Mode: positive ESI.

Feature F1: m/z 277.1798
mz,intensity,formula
57.0703,1,
177.1275,1,
179.1068,4,C11H15O2+
219.1380,1,
235.1692,100,C15H23O2+
236.1726,13,
277.1798,50,precursor
-> Ion C17H25O3+, likely [M+H]+ of C17H24O3; structure open. Retention time: 18.8 min.
Structure candidates for C17H24O3 [M+H]+, most likely first: (3,6-ditert-butyl-2-formylphenyl) acetate, CC(=O)Oc1c(C(C)(C)C)ccc(C(C)(C)C)c1C=O (0.09) | (2,6-ditert-butyl-4-formylphenyl) acetate, CC(=O)Oc1c(C(C)(C)C)cc(C=O)cc1C(C)(C)C (0.04) | CC(=O)OC=C1C=C(C(C)(C)C)C(=O)C(C(C)(C)C)=C1 (0.03) | not listed (0.84)

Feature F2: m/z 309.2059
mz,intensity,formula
83.0852,2,
85.0282,10,C4H5O2+
87.0438,2,
115.0388,33,C5H7O3+
121.1010,3,
133.1011,6,C10H13+
137.0597,3,
161.0960,4,
165.0546,20,C9H9O3+
175.1117,9,C12H15O+
179.1066,6,C11H15O2+
193.1222,18,C12H17O2+
194.1257,2,
197.0808,4,
203.1064,5,
221.1170,100,C13H17O3+
222.1205,9,
249.1849,4,
253.1432,28,C14H21O4+
254.1464,3,
277.1797,2,
309.2062,2,precursor
-> Ion C18H29O4+, likely [M+H]+ of C18H28O4; structure open. Retention time: 18.8 min.

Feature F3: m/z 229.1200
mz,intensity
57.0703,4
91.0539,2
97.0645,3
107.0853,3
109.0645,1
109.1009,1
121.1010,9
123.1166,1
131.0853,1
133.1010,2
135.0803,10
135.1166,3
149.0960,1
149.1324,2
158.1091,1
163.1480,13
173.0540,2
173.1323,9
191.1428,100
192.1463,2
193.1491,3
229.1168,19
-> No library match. Formula: undetermined. Small ions: 173.1323 C13H17+, 135.0803 C9H11O+, 121.1010 C9H13+. Retention time: 18.9 min.

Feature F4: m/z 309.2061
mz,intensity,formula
57.0697,2,
83.0853,2,
85.0283,14,C4H5O2+
87.0439,3,
115.0389,38,C5H7O3+
121.1012,3,
133.1013,6,C10H13+
137.0598,3,
161.0962,5,C11H13O+
165.0548,19,C9H9O3+
175.1119,12,C12H15O+
179.1068,6,C11H15O2+
193.1224,19,C12H17O2+
194.1256,1,
197.0810,4,
203.1068,7,
221.1173,100,C13H17O3+
222.1207,9,
249.1850,4,
253.1436,28,C14H21O4+
254.1473,3,
277.1797,2,
-> Ion C18H29O4+, likely [M+H]+ of C18H28O4; structure open. Retention time: 19.0 min.

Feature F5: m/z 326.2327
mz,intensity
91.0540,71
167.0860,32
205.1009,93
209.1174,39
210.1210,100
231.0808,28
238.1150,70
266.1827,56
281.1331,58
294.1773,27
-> Composition C18H32NO4+; not identified further. Another ion of the same compound would help confirm this. Retention time: 19.1 min.

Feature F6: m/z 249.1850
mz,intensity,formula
57.0703,2,
83.0853,2,
109.1012,1,
119.0855,2,C9H11+
121.1010,2,C9H13+
133.1012,4,C10H13+
135.1168,3,C10H15+
137.0597,4,C8H9O2+
147.1168,4,C11H15+
149.1325,2,
161.0962,1,
161.1324,1,
175.1119,2,C12H15O+
179.1066,4,C11H15O2+
189.1275,2,C13H17O+
189.1638,3,C14H21+
193.1223,48,C12H17O2+
207.1375,3,C13H19O2+
221.1897,1,
231.1744,2,
233.1531,1,
249.1847,100,precursor
-> Composition C16H25O2+; not identified further. This scan alone may not settle the call. Retention time: 19.1 min.

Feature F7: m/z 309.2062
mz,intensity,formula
83.0853,5,C6H11+
85.0282,31,C4H5O2+
115.0389,50,C5H7O3+
119.0854,5,C9H11+
121.1010,5,C9H13+
133.1012,16,C10H13+
147.1169,9,C11H15+
161.0962,10,C11H13O+
165.0547,17,C9H9O3+
175.1118,23,C12H15O+
177.1276,5,C12H17O+
179.1067,14,C11H15O2+
193.1223,33,C12H17O2+
203.1067,15,
207.1015,5,C12H15O3+
207.1379,5,C13H19O2+
209.1172,28,C12H17O3+
221.1172,100,C13H17O3+
222.1207,7,
249.1849,8,C16H25O2+
253.1434,25,C14H21O4+
277.1798,7,C17H25O3+
-> Ion C18H29O4+, likely [M+H]+ of C18H28O4; structure open. Retention time: 19.1 min.

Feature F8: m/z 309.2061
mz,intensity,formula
85.0281,26,C4H5O2+
87.0438,4,
115.0387,47,C5H7O3+
121.1010,4,C9H13+
133.1010,12,C10H13+
137.0596,3,
147.1166,6,C11H15+
161.0960,8,C11H13O+
165.0544,19,C9H9O3+
175.1115,20,C12H15O+
177.1271,3,
179.1064,11,C11H15O2+
193.1221,29,C12H17O2+
203.1064,12,
207.1013,3,
207.1375,3,
209.1168,16,C12H17O3+
221.1169,100,C13H17O3+
222.1202,6,
249.1844,6,C16H25O2+
253.1429,24,C14H21O4+
277.1793,5,C17H25O3+
-> Ion C18H29O4+, likely [M+H]+ of C18H28O4; structure open. Retention time: 19.1 min.

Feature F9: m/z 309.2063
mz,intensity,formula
83.0853,5,C6H11+
85.0282,21,C4H5O2+
115.0389,43,C5H7O3+
121.1011,4,
133.1012,13,C10H13+
137.0597,8,C8H9O2+
147.1169,5,C11H15+
161.0961,7,C11H13O+
165.0546,22,C9H9O3+
175.1117,18,C12H15O+
177.1272,3,
179.1067,13,C11H15O2+
193.1223,40,C12H17O2+
197.0809,4,C10H13O4+
203.1067,11,
207.1014,4,C12H15O3+
209.1172,11,C12H17O3+
221.1171,100,C13H17O3+
222.1205,9,
249.1848,10,C16H25O2+
253.1434,27,C14H21O4+
277.1796,7,C17H25O3+
-> Ion C18H29O4+, likely [M+H]+ of C18H28O4; structure open. Retention time: 19.3 min.

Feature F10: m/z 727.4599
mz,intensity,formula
155.0681,2,C6H12NaO3+
171.0628,2,C6H12NaO4+
185.0784,1,C7H14NaO4+
199.0941,3,C8H16NaO4+
215.0891,2,C8H16NaO5+
216.0951,1,
227.1250,1,C10H20NaO4+
243.1203,2,C10H20NaO5+
246.1077,1,
259.1140,1,C10H20NaO6+
271.1511,2,C12H24NaO5+
286.1067,1,
287.1463,3,C12H24NaO6+
303.1411,1,C12H24NaO7+
315.1783,1,C14H28NaO6+
331.1721,1,C14H28NaO7+
375.1984,2,C16H32NaO8+
463.2496,2,C20H40NaO10+
479.2462,1,C20H40NaO11+
641.3476,3,
642.3521,1,
727.4596,100,precursor
-> Ion C37H68NaO12+, likely [M+Na]+ of C37H68O12; structure open. Retention time: 19.3 min.

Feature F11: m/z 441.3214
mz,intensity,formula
54.9450,4,
57.0701,5,C4H9+
62.0376,4,
71.0853,32,C5H11+
75.8818,5,
82.9140,4,
85.1009,27,C6H13+
89.0594,64,
93.0697,9,C7H9+
119.0862,4,C9H11+
121.0645,100,C8H9O+
126.1178,5,
133.0861,17,
147.0806,13,C10H11O+
149.0964,5,C10H13O+
165.0909,33,C10H13O2+
247.2059,37,C17H27O+
279.1644,5,
291.2315,11,C19H31O2+
349.7583,5,
369.2231,5,
417.3352,5,
-> [M+H]+ of C25H44O6; a weak lead is CCCCCCCCCc1ccc(OCCOCCOCCOCCOCCO)cc1 or something close to it. Retention time: 19.4 min.
Structure candidates for C25H44O6 [M+H]+, most likely first: CCCCCCCCCc1ccc(OCCOCCOCCOCCOCCO)cc1 (0.28) | CCCCCCC(C)(C)c1ccc(OCCOCCOCCOCCOCCO)cc1 (0.14) | not listed (0.58)

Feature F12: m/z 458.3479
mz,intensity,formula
57.0702,6,C4H9+
71.0854,23,C5H11+
85.1010,22,C6H13+
89.0596,75,
93.0697,8,C7H9+
95.9923,3,
107.0703,4,C4H11O3+
121.0648,100,C8H9O+
133.0860,44,
135.0804,3,
139.0755,3,
147.0805,17,C10H11O+
154.1228,3,
163.1119,3,
165.0913,50,C10H13O2+
177.1126,6,
209.1165,11,C12H17O3+
247.2058,42,C17H27O+
271.1534,3,
291.2317,20,
315.1794,6,C16H27O6+
343.9131,3,
-> [M+NH4]+ of C25H44O6; a weak lead is CCCCCCCCCc1ccc(OCCOCCOCCOCCOCCO)cc1 or something close to it. Likely class: Benzene and substituted derivatives. Retention time: 19.5 min.
Structure candidates for C25H44O6 [M+NH4]+, most likely first: CCCCCCCCCc1ccc(OCCOCCOCCOCCOCCO)cc1 (0.17) | CCCCCCC(C)(C)c1ccc(OCCOCCOCCOCCOCCO)cc1 (0.13) | not listed (0.70)

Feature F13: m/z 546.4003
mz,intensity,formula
57.0699,7,C4H9+
71.0853,24,C5H11+
85.1010,22,C6H13+
87.0438,9,C4H7O2+
89.0594,100,
91.0534,4,
93.0693,7,C7H9+
107.0696,7,C4H11O3+
119.0482,6,C8H7O+
119.0856,5,C9H11+
121.0646,84,C8H9O+
133.0859,58,
135.0802,20,C9H11O+
147.0803,26,C10H11O+
149.0962,29,C10H13O+
163.1110,7,C11H15O+
165.0910,44,C10H13O2+
177.1113,8,
209.1172,9,C12H17O3+
247.2053,42,C17H27O+
291.2320,36,C19H31O2+
-> [M+NH4]+ of C29H52O8; a weak lead is CCCCCCCCCc1ccc(OCCOCCOCCOCCOCCOCCOCCO)cc1 or something close to it. Likely class: Benzene and substituted derivatives. Retention time: 19.5 min.
Structure candidates for C29H52O8 [M+NH4]+, most likely first: CCCCCCCCCc1ccc(OCCOCCOCCOCCOCCOCCOCCO)cc1 (0.21) | CCCCCCC(C)(C)c1ccc(OCCOCCOCCOCCOCCOCCOCCO)cc1 (0.18) | not listed (0.61)

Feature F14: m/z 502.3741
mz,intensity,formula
57.0701,4,
71.0852,17,C5H11+
85.1008,13,C6H13+
87.0441,6,C4H7O2+
89.0593,84,
91.0541,3,
93.0698,6,C7H9+
107.0703,6,C4H11O3+
119.0494,6,C8H7O+
121.0645,100,C8H9O+
133.0856,52,
135.0801,21,C9H11O+
147.0801,22,C10H11O+
149.0958,30,C10H13O+
163.1115,12,C11H15O+
165.0907,48,C10H13O2+
177.1120,6,
209.1175,8,C12H17O3+
247.2053,17,C17H27O+
291.2313,22,
443.3370,5,C25H47O6+
444.3394,4,
-> [M+NH4]+ of C27H48O7; a weak lead is CCCCCCCCCc1ccc(OCCOCCOCCOCCOCCOCCO)cc1 or something close to it. Likely class: Benzene and substituted derivatives. Retention time: 19.6 min.
Structure candidates for C27H48O7 [M+NH4]+, most likely first: CCCCCCC(C)(C)c1ccc(OCCOCCOCCOCCOCCOCCO)cc1 (0.21) | CCCCCCCCCc1ccc(OCCOCCOCCOCCOCCOCCO)cc1 (0.14) | not listed (0.65)

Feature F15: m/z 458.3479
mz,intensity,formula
71.0857,19,C5H11+
89.0596,60,
121.0648,100,C8H9O+
133.0856,35,
135.0802,18,C9H11O+
147.0804,15,C10H11O+
149.0963,19,C10H13O+
165.0907,60,C10H13O2+
400.3070,38,
-> [M+NH4]+ of C25H44O6; a weak lead is CCCCCCCCCc1ccc(OCCOCCOCCOCCOCCO)cc1 or something close to it. Retention time: 19.6 min.
Structure candidates for C25H44O6 [M+NH4]+, most likely first: CCCCCCCCCc1ccc(OCCOCCOCCOCCOCCO)cc1 (0.16) | CCCCCCC(C)(C)c1ccc(OCCOCCOCCOCCOCCO)cc1 (0.13) | not listed (0.71)

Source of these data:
Organism: Ostreopsis
Instrument: LTQ Orbitrap Elite
Study design: Non-targeted LC-MS/MS of the exometabolome of an Ostreopsis dinoflagellate culture. Supernatant was extracted on PPL cartridges at pH 2 and pH 8 and compared with blanks and a palytoxin standard.
Extract: PPL solid phase extraction at pH 2
Material: culture supernatant
Dataset: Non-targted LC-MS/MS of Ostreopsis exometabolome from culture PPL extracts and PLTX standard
